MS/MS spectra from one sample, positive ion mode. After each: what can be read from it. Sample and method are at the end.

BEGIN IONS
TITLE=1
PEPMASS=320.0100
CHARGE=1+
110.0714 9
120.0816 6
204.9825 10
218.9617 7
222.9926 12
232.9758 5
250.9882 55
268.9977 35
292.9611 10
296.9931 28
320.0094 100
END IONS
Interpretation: Small ions: 110.0714 C5H8N3+. Possible markers: 110.0714 (histidine immonium). tR 1.4 min.

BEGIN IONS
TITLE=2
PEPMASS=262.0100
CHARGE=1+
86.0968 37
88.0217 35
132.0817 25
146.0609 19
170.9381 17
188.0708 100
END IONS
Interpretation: Unknown. tR 1.4 min.

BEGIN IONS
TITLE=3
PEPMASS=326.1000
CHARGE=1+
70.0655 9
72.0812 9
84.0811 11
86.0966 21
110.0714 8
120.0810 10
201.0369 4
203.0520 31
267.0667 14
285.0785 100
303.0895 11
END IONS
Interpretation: Small ions: 120.0810 C8H10N+, 110.0714 C5H8N3+, 86.0966 C5H12N+, 84.0811 C5H10N+, 72.0812 C4H10N+, 70.0655 C4H8N+. Possible markers: 86.0966 (leucine or isoleucine immonium). tR 2.7 min.

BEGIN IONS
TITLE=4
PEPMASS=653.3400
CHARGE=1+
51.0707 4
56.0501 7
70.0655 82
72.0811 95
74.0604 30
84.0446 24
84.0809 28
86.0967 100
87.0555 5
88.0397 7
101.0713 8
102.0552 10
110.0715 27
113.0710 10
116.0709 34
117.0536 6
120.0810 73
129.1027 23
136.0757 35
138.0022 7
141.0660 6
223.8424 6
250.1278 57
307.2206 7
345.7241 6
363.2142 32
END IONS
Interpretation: Small ions: 141.0660 C6H9N2O2+, 136.0757 C8H10NO+, 129.1027 C6H13N2O+, 120.0810 C8H10N+, 116.0709 C5H10NO2+, 113.0710 C5H9N2O+, 110.0715 C5H8N3+, 102.0552 C4H8NO2+, 101.0713 C4H9N2O+, 88.0397 C3H6NO2+, 87.0555 C3H7N2O+, 86.0967 C5H12N+, 84.0809 C5H10N+, 84.0446 C4H6NO+, 74.0604 C3H8NO+, 72.0811 C4H10N+, 70.0655 C4H8N+, 56.0501 C3H6N+. Possible markers: 136.0757 (tyrosine immonium), 120.0810 (phenylalanine immonium), 110.0715 (histidine immonium). tR 3.2 min.

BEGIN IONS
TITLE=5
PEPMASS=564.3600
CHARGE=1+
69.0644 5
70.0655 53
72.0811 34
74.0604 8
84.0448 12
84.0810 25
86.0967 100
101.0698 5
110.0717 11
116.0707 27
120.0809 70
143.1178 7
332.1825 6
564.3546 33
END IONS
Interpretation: Small ions: 120.0809 C8H10N+, 116.0707 C5H10NO2+, 86.0967 C5H12N+, 84.0810 C5H10N+, 84.0448 C4H6NO+, 74.0604 C3H8NO+, 72.0811 C4H10N+, 70.0655 C4H8N+. Possible markers: 120.0809 (phenylalanine immonium), 86.0967 (leucine or isoleucine immonium), 84.0810 (lysine or pipecolate immonium). tR 3.8 min.

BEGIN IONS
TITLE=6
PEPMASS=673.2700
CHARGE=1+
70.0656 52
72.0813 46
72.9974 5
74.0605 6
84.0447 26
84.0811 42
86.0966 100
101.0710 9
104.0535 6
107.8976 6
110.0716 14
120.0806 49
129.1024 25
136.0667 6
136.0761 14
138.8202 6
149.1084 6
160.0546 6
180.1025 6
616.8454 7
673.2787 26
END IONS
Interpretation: Ion formula probably C35H42N2NaO10+. This ion alone may not settle the call. Confidence 0.58. tR 4.0 min.
Peak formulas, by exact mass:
- 673.2787 = C35H42N2NaO10+ (precursor)
- 180.1025 = C10H14NO2+
- 149.1084 = C9H13N2+
- 136.0761 = C8H10NO+
- 129.1024 = C6H13N2O+
- 120.0806 = C8H10N+
- 101.0710 = C4H9N2O+
- 86.0966 = C5H12N+
- 84.0811 = C5H10N+
- 84.0447 = C4H6NO+
- 74.0605 = C3H8NO+
- 72.0813 = C4H10N+
- 70.0656 = C4H8N+

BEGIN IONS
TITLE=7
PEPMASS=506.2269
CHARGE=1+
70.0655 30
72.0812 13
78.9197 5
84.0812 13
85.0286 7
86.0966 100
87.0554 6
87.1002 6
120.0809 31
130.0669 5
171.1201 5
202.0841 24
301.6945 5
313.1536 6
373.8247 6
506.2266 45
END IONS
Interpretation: Ion formula probably C24H38NNaO7P+. This ion alone may not settle the call. Confidence 0.63. tR 4.2 min.
Peak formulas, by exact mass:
- 506.2266 = C24H38NNaO7P+ (precursor)
- 313.1536 = C14H27NaO4P+ (loss of C10H11NO3)
- 120.0809 = C8H10N+
- 86.0966 = C5H12N+
- 85.0286 = C4H5O2+
- 84.0812 = C5H10N+
- 72.0812 = C4H10N+
- 70.0655 = C4H8N+

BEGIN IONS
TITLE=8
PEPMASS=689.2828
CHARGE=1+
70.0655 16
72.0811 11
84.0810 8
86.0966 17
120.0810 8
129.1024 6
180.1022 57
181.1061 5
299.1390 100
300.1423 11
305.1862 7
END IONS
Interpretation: Small ions: 129.1024 C6H13N2O+, 120.0810 C8H10N+, 86.0966 C5H12N+, 84.0810 C5H10N+, 72.0811 C4H10N+, 70.0655 C4H8N+. Possible markers: 86.0966 (leucine or isoleucine immonium), 70.0655 (proline immonium). tR 4.2 min.

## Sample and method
Organism: Mus musculus
Instrument: Q Exactive
Preparation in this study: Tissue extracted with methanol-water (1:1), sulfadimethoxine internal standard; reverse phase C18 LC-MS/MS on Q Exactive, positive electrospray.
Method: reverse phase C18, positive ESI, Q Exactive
Extract: methanol-water (1:1)
Data set: ABX 3D Mouse Plates 1-16
